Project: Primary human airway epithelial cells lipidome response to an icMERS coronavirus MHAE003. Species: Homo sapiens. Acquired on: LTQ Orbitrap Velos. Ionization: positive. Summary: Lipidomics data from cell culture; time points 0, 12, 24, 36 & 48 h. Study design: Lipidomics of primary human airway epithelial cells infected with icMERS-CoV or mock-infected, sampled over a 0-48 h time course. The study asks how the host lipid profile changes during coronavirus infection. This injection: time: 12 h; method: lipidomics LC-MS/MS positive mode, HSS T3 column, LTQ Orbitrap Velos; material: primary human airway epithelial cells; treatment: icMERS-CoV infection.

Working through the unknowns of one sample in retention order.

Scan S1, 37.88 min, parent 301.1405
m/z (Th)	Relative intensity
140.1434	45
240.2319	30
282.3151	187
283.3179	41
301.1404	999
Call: Ion formula probably C16H22NaO4+. A better scan would help confirm this.

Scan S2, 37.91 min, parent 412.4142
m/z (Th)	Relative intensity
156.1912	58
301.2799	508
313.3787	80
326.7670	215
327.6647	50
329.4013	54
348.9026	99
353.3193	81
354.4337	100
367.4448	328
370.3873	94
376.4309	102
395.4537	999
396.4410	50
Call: Ion formula probably C26H54NO2+. A better scan would help confirm this. Much of the strong signal is not assigned to this ion.

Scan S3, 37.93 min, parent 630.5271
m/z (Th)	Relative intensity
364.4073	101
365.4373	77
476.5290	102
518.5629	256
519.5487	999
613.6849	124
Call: Likely inorganic or metal-containing ion. A better scan would help confirm this. Confidence 0.65.

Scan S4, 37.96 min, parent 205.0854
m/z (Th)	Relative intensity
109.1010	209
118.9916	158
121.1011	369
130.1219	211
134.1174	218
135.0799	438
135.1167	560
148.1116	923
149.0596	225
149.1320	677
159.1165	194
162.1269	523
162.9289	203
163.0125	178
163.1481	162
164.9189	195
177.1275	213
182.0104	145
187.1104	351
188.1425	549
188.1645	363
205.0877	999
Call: Ion formula probably C12H13O3+. A better scan would help confirm this.

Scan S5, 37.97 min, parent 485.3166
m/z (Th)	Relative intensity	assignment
373.1917	116	C22H30O3P+ (loss of C8H16)
429.2538	999	C26H38O3P+ (loss of C4H8)
485.3166	152	precursor
Call: Ion formula probably C30H46O3P+. Likely class: Benzene and substituted derivatives. Confidence 0.60.

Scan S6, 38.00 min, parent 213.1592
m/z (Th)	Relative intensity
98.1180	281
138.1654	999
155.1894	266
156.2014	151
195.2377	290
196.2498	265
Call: Ion formula probably C11H21N2O2+. Much of the strong signal is not assigned to this ion.

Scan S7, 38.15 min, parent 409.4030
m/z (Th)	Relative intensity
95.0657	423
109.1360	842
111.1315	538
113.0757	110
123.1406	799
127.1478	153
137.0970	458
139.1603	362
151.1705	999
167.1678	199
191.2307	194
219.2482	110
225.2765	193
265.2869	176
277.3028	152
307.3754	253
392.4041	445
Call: Composition C27H53O2+; not identified further. A better scan would help confirm this. Much of the strong signal is not assigned to this ion.

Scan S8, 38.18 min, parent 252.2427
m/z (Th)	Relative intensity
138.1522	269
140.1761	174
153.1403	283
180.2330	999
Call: Composition C15H30N3+; not identified further. A better scan would help confirm this. Much of the strong signal is not assigned to this ion.

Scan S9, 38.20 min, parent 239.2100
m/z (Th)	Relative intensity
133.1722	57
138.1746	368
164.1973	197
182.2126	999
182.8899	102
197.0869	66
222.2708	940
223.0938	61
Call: Composition C14H27N2O+; not identified further. A better scan would help confirm this. Much of the strong signal is not assigned to this ion.

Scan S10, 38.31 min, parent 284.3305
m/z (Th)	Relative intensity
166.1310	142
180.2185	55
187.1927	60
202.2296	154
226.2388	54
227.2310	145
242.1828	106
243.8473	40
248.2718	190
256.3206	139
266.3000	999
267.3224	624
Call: Ion formula probably C19H42N+. Much of the strong signal is not assigned to this ion.

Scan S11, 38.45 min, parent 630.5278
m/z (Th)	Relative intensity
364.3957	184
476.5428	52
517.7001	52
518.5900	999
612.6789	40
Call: Likely inorganic or metal-containing ion. A better scan would help confirm this. Confidence 0.78.

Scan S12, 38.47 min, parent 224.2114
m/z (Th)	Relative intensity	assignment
93.0696	207	C7H9+ (loss of C6H17N3)
98.0962	211	C6H12N+ (loss of C7H14N2)
100.1119	243	C6H14N+ (loss of C7H12N2)
110.0961	172	C7H12N+ (loss of C6H14N2)
121.0646	261
124.1118	153	C8H14N+ (loss of C5H12N2)
125.1070	392	C7H13N2+ (loss of C6H13N)
138.1270	129	C9H16N+ (loss of C4H10N2)
141.1383	96	C8H17N2+ (loss of C5H9N)
152.1429	124	C10H18N+ (loss of C3H8N2)
153.1376	139	C9H17N2+ (loss of C4H9N)
164.1066	306
164.1429	582	C11H18N+ (loss of C2H8N2)
165.0540	636
165.1379	194	C10H17N2+ (loss of C3H9N)
167.1538	999	C10H19N2+ (loss of C3H7N)
181.1694	276	C11H21N2+ (loss of C2H5N)
182.1534	446
188.1063	108
206.1168	239
207.1849	294	C13H23N2+ (loss of NH3)
224.2130	386	precursor
Call: Likely formula C13H25N3 ([M+H]+, ion C13H26N3+). A better scan would help confirm this. Confidence 0.81.

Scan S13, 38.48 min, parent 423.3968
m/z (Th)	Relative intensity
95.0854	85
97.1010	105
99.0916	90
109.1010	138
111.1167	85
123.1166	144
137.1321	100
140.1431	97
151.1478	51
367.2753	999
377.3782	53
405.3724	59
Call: Fragments with one fitting formula: 151.1478 C11H19+, 140.1431 C9H18N+, 137.1321 C10H17+, 123.1166 C9H15+, 111.1167 C8H15+, 109.1010 C8H13+, 99.0916 C5H11N2+, 97.1010 C7H13+, 95.0854 C7H11+. Formula: undetermined. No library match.

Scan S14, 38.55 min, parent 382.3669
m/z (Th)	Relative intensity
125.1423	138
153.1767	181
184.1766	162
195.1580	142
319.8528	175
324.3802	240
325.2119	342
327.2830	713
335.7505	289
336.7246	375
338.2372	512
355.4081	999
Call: Composition C24H48NO2+; not identified further. A better scan would help confirm this. Much of the strong signal is not assigned to this ion.

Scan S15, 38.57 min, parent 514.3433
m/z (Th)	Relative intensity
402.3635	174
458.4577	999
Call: Ion formula probably C31H49NO3P+. This ion alone may not settle the call. Much of the strong signal is not assigned to this ion.
